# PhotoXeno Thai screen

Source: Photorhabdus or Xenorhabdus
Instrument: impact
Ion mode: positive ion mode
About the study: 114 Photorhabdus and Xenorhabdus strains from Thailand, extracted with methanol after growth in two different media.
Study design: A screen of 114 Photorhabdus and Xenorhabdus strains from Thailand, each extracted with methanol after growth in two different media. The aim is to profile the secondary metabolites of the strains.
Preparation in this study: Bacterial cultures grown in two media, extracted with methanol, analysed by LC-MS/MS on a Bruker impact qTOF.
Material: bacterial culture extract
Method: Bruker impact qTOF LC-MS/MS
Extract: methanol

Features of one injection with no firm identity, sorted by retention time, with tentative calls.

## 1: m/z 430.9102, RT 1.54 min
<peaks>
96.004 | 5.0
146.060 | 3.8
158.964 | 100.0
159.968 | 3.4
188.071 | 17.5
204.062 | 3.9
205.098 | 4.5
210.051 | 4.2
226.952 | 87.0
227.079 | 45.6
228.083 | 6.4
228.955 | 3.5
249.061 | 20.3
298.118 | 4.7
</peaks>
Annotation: Reads as inorganic or metal-containing ion. This scan alone may not settle the call. (p = 0.72)

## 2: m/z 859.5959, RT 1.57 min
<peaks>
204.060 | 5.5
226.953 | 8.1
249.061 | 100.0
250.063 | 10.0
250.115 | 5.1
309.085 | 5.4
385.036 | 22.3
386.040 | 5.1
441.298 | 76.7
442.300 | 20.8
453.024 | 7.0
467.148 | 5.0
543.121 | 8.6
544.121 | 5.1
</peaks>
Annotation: Tentative composition C52H84NaO8+. This scan alone may not settle the call. (p = 0.87).
Structure candidates for C26H42O4 [2M+Na]+, most likely first: 29% Diisononyl phthalate, CC(C)CCCCCCOC(=O)c1ccccc1C(=O)OCCCCCCC(C)C; 5% Dinonyl phthalate, CCCCCCCCCOC(=O)c1ccccc1C(=O)OCCCCCCCCC; 4% bis(2-ethylheptyl) benzene-1,2-dicarboxylate, CCCCCC(CC)COC(=O)c1ccccc1C(=O)OCC(CC)CCCCC; 4% bis(2,6-dimethylheptyl) benzene-1,2-dicarboxylate, CC(C)CCCC(C)COC(=O)c1ccccc1C(=O)OCC(C)CCCC(C)C; 3% Di(2,6-dimethyl-4-heptyl) phthalate, CC(C)CC(CC(C)C)OC(=O)c1ccccc1C(=O)OC(CC(C)C)CC(C)C; 55% other

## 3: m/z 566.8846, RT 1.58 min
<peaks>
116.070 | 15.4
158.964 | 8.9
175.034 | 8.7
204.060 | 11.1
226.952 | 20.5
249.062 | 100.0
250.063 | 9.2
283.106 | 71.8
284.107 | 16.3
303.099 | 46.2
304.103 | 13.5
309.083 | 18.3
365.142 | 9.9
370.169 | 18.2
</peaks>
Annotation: Reads as inorganic or metal-containing ion. This scan alone may not settle the call. (p = 0.58)

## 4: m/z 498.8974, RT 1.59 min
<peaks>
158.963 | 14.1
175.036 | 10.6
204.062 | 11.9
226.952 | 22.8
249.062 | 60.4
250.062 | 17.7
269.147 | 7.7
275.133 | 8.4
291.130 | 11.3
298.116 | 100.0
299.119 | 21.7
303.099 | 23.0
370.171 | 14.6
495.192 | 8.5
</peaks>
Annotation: Reads as inorganic or metal-containing ion. This scan alone may not settle the call. (p = 0.52)

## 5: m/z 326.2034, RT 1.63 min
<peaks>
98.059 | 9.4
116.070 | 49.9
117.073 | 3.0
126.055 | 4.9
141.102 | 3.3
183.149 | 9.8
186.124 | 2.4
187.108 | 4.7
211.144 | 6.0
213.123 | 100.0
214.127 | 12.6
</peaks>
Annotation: Tentatively Ile-Pro-Pro, CCC(C)C(N)C(=O)N1CCCC1C(=O)N1CCCC1C(=O)O or a related isomer (C16H27N3O4, [M+H]+). (p = 0.52).
Structure candidates for C16H27N3O4 [M+H]+, most likely first: 38% Ile-Pro-Pro, CCC(C)C(N)C(=O)N1CCCC1C(=O)N1CCCC1C(=O)O; 30% Leu-Pro-Pro, CC(C)CC(N)C(=O)N1CCCC1C(=O)N1CCCC1C(=O)O; 32% other

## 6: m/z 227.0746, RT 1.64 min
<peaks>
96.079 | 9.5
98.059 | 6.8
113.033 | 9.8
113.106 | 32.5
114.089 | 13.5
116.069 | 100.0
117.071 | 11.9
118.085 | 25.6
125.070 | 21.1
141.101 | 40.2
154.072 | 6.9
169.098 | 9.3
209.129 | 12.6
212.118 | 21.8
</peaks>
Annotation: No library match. No confident formula. Fragments with one fitting formula: 116.069 C5H10NO2+.

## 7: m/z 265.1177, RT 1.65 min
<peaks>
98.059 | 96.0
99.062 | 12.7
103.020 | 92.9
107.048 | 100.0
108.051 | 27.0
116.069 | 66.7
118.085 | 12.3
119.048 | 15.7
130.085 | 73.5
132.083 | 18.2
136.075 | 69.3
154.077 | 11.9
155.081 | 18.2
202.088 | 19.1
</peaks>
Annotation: Fragment formulas: 136.075 C8H10NO+, 130.085 C6H12NO2+, 116.069 C5H10NO2+, 107.048 C7H7O+, 103.020 C4H7OS+, 98.059 C5H8NO+. Ion C10H21N2O4S+, likely [M+H]+ of C10H20N2O4S; structure open. (p = 0.86)

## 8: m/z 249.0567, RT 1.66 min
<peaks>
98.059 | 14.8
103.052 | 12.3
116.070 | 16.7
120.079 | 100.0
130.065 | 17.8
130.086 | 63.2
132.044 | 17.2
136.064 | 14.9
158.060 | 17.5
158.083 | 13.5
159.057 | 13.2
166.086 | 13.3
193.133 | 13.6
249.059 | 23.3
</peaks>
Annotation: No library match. No confident formula.
